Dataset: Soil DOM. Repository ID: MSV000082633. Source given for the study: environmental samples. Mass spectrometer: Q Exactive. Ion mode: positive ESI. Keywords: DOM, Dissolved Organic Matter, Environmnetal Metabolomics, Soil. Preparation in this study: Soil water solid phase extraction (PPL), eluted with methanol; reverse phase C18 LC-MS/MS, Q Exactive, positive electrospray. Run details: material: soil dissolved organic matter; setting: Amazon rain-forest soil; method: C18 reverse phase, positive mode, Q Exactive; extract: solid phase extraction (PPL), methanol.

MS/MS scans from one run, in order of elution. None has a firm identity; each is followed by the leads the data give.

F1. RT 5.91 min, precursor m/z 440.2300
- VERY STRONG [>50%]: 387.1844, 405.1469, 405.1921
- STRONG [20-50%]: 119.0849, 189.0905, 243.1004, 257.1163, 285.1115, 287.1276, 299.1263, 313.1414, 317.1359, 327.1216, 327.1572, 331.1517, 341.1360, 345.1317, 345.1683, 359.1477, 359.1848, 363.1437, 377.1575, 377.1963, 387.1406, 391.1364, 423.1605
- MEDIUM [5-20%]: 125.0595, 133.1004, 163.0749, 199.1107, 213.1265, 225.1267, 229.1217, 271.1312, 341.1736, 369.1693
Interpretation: Losses from the precursor: H2O + NH3 to 405.1921. Small ions: 133.1004 C10H13+, 125.0595 C7H9O2+, 119.0849 C9H11+.

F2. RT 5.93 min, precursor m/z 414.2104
- VERY STRONG [>50%]: 265.1049 [C14H17O5+], 361.1645 [C20H25O6+ loss of 2 H2O + NH3], 379.1336, 379.1766
- STRONG [20-50%]: 151.0749 [C9H11O2+], 231.1367 [C15H19O2+], 245.1164, 255.1369 [C17H19O2+], 259.1320, 269.1518 [C18H21O2+], 273.1109, 273.1467 [C17H21O3+], 287.1266 [C17H19O4+], 287.1614, 291.1570 [C17H23O4+], 301.1056 [C17H17O5+], 301.1413 [C18H21O4+], 305.1364 [C17H21O5+], 315.1582 [C19H23O4+ loss of CH9NO4], 319.1162 [C17H19O6+ loss of C3H13NO2], 319.1526 [C18H23O5+ loss of C2H9NO3], 333.1313 [C18H21O6+ loss of C2H11NO2], 333.1677 [C19H25O5+ loss of CH7NO3], 347.1111, 347.1482 [C19H23O6+ loss of CH9NO2], 351.1418 [C18H23O7+ loss of C2H9NO], 351.1794 [C19H27O6+ loss of CH5NO2], 361.1261, 365.1210, 397.1438
- MEDIUM [5-20%]: 173.0943, 229.1223, 231.1012, 315.1217 [C18H19O5+ loss of C2H13NO3], 337.1273 [C17H21O7+ loss of C3H11NO], 337.1618 [C18H25O6+ loss of C2H7NO2]
Interpretation: Ion C20H32NO8+, likely [M+NH4]+ of C20H28O8; structure open. (p = 0.94)

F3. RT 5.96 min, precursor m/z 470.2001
- VERY STRONG [>50%]: 435.1573
- STRONG [20-50%]: 109.0644 [C7H9O+], 123.0803 [C8H11O+], 135.0798 [C9H11O+], 167.0699 [C9H11O3+], 201.0909 [C13H13O2+], 283.1329, 339.1586 [C21H23O4+], 343.1536 [C20H23O5+], 357.1327 [C20H21O6+], 371.1856, 375.1422 [C20H23O7+ loss of C2H9NO3], 385.1244, 389.1585 [C21H25O7+ loss of CH7NO3], 393.1547, 407.1692 [C21H27O8+ loss of CH5NO2], 417.1486, 417.1906, 421.1457
- MEDIUM [5-20%]: 121.0646 [C8H9O+], 137.0593 [C8H9O2+], 151.0748 [C9H11O2+], 161.0959 [C11H13O+], 173.0953 [C12H13O+], 187.1111 [C13H15O+], 189.0903 [C12H13O2+], 219.1007 [C13H15O3+], 227.1062 [C15H15O2+], 229.1222 [C15H17O2+], 255.1369 [C17H19O2+], 301.1417 [C18H21O4+], 311.1257 [C19H19O4+], 315.1226, 315.1572 [C19H23O4+], 329.1367 [C19H21O5+], 375.1828
Interpretation: Ion formula probably C22H32NO10+. (p = 0.85)

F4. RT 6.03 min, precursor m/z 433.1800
- VERY STRONG [>50%]: 95.0852 [C7H11+], 99.0438 [C5H7O2+], 105.0695 [C8H9+], 107.0849 [C8H11+], 109.0644 [C7H9O+], 133.0643 [C9H9O+], 143.0848 [C11H11+], 145.1010 [C11H13+], 151.0749 [C9H11O2+], 161.0948 [C11H13O+], 163.0765, 165.0898 [C10H13O2+], 167.0704 [C9H11O3+], 173.0953 [C12H13O+], 179.0689 [C10H11O3+], 185.0954 [C13H13O+], 187.1114 [C13H15O+], 191.1062 [C12H15O2+], 203.1061 [C13H15O2+], 205.0842 [C12H13O3+], 217.1219 [C14H17O2+], 229.1227, 241.1219 [C16H17O2+], 243.1358, 250.1139, 269.1165, 323.1640, 327.1228, 337.1430 [C21H21O4+ loss of H9NaO4], 341.1741 [C21H25O4+ loss of H5NaO4], 369.1281, 369.1668 [C20H26NaO5+ loss of CH2O2 + H2O], 373.1648, 397.1626, 415.1325, 415.1760
Interpretation: Ion formula probably C21H30NaO8+. Another ion of the same compound would help confirm this. (p = 0.55)

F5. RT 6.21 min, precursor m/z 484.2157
- VERY STRONG [>50%]: 353.1367 [C21H21O5+], 389.1580 [C21H25O7+ loss of C2H9NO3], 403.1725 [C22H27O7+ loss of CH7NO3], 413.1566 [C23H25O7+ loss of H9NO3], 431.1680 [C23H27O8+ loss of 2 H2O + NH3], 449.1824
- STRONG [20-50%]: 105.0692 [C8H9+], 107.0852 [C8H11+], 109.0644 [C7H9O+], 119.0852 [C9H11+], 125.0595 [C7H9O2+], 137.0952 [C9H13O+], 145.1002 [C11H13+], 149.0587 [C9H9O2+], 173.0952 [C12H13O+], 177.0896 [C11H13O2+], 179.0699 [C10H11O3+], 207.1005 [C12H15O3+], 217.0859 [C13H13O3+], 217.1230, 243.1010 [C15H15O3+], 292.1609, 301.1406, 325.1418 [C20H21O4+], 329.1371, 339.1218 [C20H19O5+], 343.1154, 343.1530 [C20H23O5+], 357.1708, 371.1466 [C21H23O6+], 375.1412 [C20H23O7+], 385.1631 [C22H25O6+ loss of CH9NO4], 407.1700 [C21H27O8+ loss of C2H7NO2], 421.1857, 431.2116 [C20H33NO9+•], 467.1945
Interpretation: Ion formula probably C23H34NO10+. (p = 0.82)

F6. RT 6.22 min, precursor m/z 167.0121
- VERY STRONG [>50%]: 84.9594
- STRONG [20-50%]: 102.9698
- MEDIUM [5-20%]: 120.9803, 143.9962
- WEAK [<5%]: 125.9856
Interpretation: Likely inorganic or metal-containing ion. (p = 0.80)

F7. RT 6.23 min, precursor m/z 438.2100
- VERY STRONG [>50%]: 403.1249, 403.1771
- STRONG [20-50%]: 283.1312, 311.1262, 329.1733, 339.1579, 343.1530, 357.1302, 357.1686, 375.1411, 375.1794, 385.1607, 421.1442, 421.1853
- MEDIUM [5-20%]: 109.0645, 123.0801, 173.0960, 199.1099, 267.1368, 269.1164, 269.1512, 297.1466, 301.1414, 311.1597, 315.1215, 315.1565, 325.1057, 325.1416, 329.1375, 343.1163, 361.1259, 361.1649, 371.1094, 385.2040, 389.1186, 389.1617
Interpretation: Ion C22H32NO8+, likely [M+NH4]+ of C22H28O8; structure open.

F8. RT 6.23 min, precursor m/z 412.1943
- VERY STRONG [>50%]: 331.1524 [C19H23O5+ loss of CH7NO3], 349.1638 [C19H25O6+ loss of CH5NO2], 377.1577 [C20H25O7+ loss of H2O + NH3], 395.1686 [C20H27O8+ loss of NH3]
- STRONG [20-50%]: 135.0800 [C9H11O+], 229.1213 [C15H17O2+], 271.1311 [C17H19O3+], 275.1264 [C16H19O4+], 285.1468 [C18H21O3+], 299.1246, 299.1613, 303.1579 [C18H23O4+], 313.1414 [C19H21O4+ loss of CH9NO4], 317.1369 [C18H21O5+ loss of C2H9NO3], 335.1468 [C18H23O6+ loss of C2H7NO2], 345.1307 [C19H21O6+ loss of CH9NO2], 359.1473 [C20H23O6+ loss of 2 H2O + NH3], 359.1849, 363.1425 [C19H23O7+ loss of CH7NO], 377.1196, 377.1962
- MEDIUM [5-20%]: 187.1114 [C13H15O+], 199.1112 [C14H15O+], 201.0903 [C13H13O2+], 215.1055 [C14H15O2+], 243.1000, 243.1378 [C16H19O2+], 247.1322 [C15H19O3+], 257.1519 [C17H21O2+], 289.1400, 303.1228, 313.1775, 327.1562, 331.1167 [C18H19O6+ loss of C2H11NO2], 331.1880, 345.1666
Interpretation: Ion C20H30NO8+, likely [M+NH4]+ of C20H26O8; structure open. A better scan would help confirm this. (p = 0.92)

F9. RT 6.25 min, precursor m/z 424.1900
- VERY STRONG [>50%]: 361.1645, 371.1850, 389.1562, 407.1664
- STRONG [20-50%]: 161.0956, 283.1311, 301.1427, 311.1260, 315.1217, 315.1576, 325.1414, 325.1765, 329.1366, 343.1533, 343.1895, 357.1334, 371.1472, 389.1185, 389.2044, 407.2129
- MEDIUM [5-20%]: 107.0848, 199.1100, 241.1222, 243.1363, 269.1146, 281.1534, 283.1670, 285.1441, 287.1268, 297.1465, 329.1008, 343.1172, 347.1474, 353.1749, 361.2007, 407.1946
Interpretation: Likely metal adduct ion. A better scan would help confirm this. (p = 0.71)

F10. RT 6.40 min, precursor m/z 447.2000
- VERY STRONG [>50%]: 81.0695 [C6H9+], 95.0851 [C7H11+], 105.0695 [C8H9+], 107.0852 [C8H11+], 121.0643 [C8H9O+], 123.0797 [C8H11O+], 131.0848 [C10H11+], 133.1008 [C10H13+], 135.0800 [C9H11O+], 147.0806 [C10H11O+], 151.0750 [C9H11O2+], 151.1117 [C10H15O+], 159.1167 [C12H15+], 163.0749 [C10H11O2+], 165.0904 [C10H13O2+], 175.0750 [C11H11O2+], 175.1105 [C12H15O+], 179.0688 [C10H11O3+], 179.1058 [C11H15O2+], 187.1107 [C13H15O+], 189.0909 [C12H13O2+], 191.0688 [C11H11O3+], 191.1063 [C12H15O2+], 199.1109 [C14H15O+], 213.1267 [C15H17O+], 227.1063 [C15H15O2+], 233.1312 [C18H17+], 233.1543, 255.1002 [C16H15O3+], 255.1370 [C17H19O2+], 281.1514 [C19H21O2+], 313.1422 [C19H21O4+], 339.1945 [C22H27O3+], 383.1850 [C23H27O5+ loss of CH2O2 + H2O], 387.2191, 429.1446
Interpretation: Ion formula probably C24H31O8+. (p = 0.63)

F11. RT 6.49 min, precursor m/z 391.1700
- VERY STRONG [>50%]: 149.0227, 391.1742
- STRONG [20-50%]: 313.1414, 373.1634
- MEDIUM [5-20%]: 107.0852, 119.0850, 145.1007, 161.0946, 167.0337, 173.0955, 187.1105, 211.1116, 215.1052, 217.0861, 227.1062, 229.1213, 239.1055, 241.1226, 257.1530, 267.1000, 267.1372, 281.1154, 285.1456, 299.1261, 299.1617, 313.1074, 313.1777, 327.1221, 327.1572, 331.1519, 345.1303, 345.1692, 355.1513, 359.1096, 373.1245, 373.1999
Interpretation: Small ions: 145.1007 C11H13+, 119.0850 C9H11+, 107.0852 C8H11+.

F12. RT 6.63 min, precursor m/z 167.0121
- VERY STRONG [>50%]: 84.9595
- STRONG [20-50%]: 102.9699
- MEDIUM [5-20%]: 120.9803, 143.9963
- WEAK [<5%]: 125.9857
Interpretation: Likely inorganic or metal-containing ion. (p = 0.80)

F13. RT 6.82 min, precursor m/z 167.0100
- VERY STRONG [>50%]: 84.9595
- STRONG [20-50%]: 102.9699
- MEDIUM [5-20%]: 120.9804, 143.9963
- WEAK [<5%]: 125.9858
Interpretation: Likely calcium adduct ion: CaC3H8N2O2Na+. (p = 0.86)

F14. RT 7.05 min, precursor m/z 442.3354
- VERY STRONG [>50%]: 117.0905 [C6H13O2+]
- STRONG [20-50%]: 175.1322 [C9H19O3+]
- MEDIUM [5-20%]: 105.0695 [C8H9+], 115.0748 [C6H11O2+], 117.0540 [C5H9O3+], 145.1007 [C11H13+], 161.0956 [C11H13O+], 165.0910 [C10H13O2+], 189.0897 [C12H13O2+], 231.1373 [C15H19O2+], 233.1740 [C12H25O4+], 259.1309, 289.1432, 301.1413, 305.1358, 329.1361, 343.1531, 347.1471, 361.1632, 361.2008, 375.1406, 375.1814, 379.1733, 389.1528, 389.1950, 393.1506, 407.1681, 407.2110, 425.1769, 425.3091 [C21H45O8+ loss of NH3]
- WEAK [<5%]: 95.0850 [C7H11+], 149.0952 [C10H13O+], 191.1062 [C12H15O2+], 193.0855 [C11H13O3+], 227.1072, 287.1272
Interpretation: Likely PPG (7), CC(O)COC(C)COC(C)COC(C)COC(C)COC(C)COC(C)CO or a close isomer (C21H44O8, [M+NH4]+). A better scan would help confirm this. (p = 0.71).
Chance of each structure for C21H44O8 [M+NH4]+: PPG (7), CC(O)COC(C)COC(C)COC(C)COC(C)COC(C)COC(C)CO 0.15; none of these 0.85

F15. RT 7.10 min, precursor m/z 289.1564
- VERY STRONG [>50%]: 125.0011, 207.0790 [C7H15N2O3S+ loss of C6H10], 289.1574 [C13H25N2O3S+ precursor]
- STRONG [20-50%]: 83.0854 [C6H11+], 125.1067 [C7H13N2+], 171.1162
- MEDIUM [5-20%]: 243.1739
- WEAK [<5%]: 183.1172, 187.1119, 207.1846, 229.0861, 243.1375, 271.1330
Interpretation: Ion formula probably C13H25N2O3S+. (p = 0.67).
Chance of each structure for C13H24N2O3S [M+H]+: (cyclohexylamino)-cyclohexyliminomethanesulfonic acid, O=S(=O)(O)C(=NC1CCCCC1)NC1CCCCC1 0.46; none of these 0.54

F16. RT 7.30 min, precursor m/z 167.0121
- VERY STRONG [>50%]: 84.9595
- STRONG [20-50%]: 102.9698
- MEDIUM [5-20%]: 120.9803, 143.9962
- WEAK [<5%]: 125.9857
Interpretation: Likely inorganic or metal-containing ion. (p = 0.80)
